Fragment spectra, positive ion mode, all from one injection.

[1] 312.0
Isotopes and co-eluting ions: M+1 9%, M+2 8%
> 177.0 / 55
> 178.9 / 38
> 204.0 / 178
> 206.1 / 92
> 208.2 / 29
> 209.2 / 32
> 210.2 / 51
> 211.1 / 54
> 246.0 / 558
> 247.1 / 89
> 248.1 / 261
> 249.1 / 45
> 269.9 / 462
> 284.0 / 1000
Likely inorganic or metal-containing ion. This scan alone may not settle the call. Estimated probability 0.78. RT 56.9 min. CE 35.

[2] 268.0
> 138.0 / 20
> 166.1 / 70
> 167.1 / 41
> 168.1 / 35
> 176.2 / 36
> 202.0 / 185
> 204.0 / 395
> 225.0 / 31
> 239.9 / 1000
Likely inorganic or metal-containing ion. This scan alone may not settle the call. Estimated probability 0.78. RT 56.9 min. CE 35.

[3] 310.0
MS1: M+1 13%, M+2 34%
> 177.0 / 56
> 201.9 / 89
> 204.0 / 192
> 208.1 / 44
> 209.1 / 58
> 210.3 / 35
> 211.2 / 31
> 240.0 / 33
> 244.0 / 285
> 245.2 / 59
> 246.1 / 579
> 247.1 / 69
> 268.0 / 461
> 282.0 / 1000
Likely inorganic or metal-containing ion. This scan alone may not settle the call. Estimated probability 0.78. RT 56.9 min. CE 35.

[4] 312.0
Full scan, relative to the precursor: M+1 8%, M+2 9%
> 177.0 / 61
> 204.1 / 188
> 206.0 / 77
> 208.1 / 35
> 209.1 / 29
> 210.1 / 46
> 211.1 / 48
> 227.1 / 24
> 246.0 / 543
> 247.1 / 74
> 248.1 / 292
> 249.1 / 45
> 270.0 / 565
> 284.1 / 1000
Likely metal adduct ion. This scan alone may not settle the call. Estimated probability 0.69. RT 56.9 min. CE 35.

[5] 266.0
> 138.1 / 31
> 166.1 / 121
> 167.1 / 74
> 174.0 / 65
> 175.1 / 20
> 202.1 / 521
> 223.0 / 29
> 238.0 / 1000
Likely inorganic or metal-containing ion. This scan alone may not settle the call. Estimated probability 0.78. RT 56.9 min. CE 35.

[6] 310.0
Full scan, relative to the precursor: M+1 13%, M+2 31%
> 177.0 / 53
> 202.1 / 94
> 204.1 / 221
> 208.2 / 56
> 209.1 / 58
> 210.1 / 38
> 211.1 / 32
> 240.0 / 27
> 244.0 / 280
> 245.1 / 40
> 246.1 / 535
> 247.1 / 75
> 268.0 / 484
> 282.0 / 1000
Likely inorganic or metal-containing ion. This scan alone may not settle the call. Estimated probability 0.78. RT 56.9 min. CE 35.

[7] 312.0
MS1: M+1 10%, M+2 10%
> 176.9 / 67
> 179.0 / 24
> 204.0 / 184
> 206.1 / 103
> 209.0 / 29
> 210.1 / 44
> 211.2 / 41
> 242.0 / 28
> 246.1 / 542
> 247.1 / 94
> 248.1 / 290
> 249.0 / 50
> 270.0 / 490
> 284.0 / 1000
Likely inorganic or metal-containing ion. This scan alone may not settle the call. Estimated probability 0.78. RT 56.9 min. CE 35.

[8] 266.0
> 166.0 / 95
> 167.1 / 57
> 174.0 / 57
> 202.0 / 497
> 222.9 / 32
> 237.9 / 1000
Likely inorganic or metal-containing ion. This scan alone may not settle the call. Estimated probability 0.78. RT 56.9 min. CE 35.

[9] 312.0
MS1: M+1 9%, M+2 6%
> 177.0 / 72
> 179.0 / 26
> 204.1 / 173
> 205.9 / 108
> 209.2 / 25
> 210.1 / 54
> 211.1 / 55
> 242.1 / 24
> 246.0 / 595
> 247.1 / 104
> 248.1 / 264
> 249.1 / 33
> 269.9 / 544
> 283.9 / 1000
Likely metal adduct ion. This scan alone may not settle the call. Estimated probability 0.69. RT 56.9 min. CE 35.

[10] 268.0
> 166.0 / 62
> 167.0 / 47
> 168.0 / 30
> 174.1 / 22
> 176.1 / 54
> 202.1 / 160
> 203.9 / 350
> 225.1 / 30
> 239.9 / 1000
Likely inorganic or metal-containing ion. This scan alone may not settle the call. Estimated probability 0.77. RT 56.9 min. CE 35.

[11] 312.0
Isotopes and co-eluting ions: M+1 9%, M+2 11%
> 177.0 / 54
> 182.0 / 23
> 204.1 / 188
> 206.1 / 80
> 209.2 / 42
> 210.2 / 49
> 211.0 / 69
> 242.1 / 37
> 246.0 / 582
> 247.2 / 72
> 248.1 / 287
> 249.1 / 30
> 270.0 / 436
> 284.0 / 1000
Likely metal adduct ion. This scan alone may not settle the call. Estimated probability 0.69. RT 57.0 min. CE 35.

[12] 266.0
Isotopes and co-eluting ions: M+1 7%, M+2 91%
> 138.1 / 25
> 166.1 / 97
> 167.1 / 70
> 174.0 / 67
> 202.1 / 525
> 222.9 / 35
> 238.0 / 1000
Likely inorganic or metal-containing ion. This scan alone may not settle the call. Estimated probability 0.78. RT 57.0 min. CE 35.

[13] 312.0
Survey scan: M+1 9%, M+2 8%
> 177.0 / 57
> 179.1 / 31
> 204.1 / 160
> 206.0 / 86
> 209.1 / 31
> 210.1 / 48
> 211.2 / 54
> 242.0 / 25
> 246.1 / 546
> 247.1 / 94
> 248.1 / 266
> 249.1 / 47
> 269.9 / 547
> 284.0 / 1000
Likely inorganic or metal-containing ion. This scan alone may not settle the call. Estimated probability 0.78. RT 57.0 min. CE 35.

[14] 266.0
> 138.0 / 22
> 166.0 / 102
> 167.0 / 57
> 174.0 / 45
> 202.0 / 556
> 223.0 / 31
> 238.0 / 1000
Likely inorganic or metal-containing ion. This scan alone may not settle the call. Estimated probability 0.78. RT 57.0 min. CE 35.

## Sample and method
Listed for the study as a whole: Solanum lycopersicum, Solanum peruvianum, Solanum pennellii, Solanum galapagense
MS platform: LTQ-FT (Thermo Fisher Scientific)
Sample: cultivar: LA3858; organism: Solanum peruvianum; tissue: fruit
Data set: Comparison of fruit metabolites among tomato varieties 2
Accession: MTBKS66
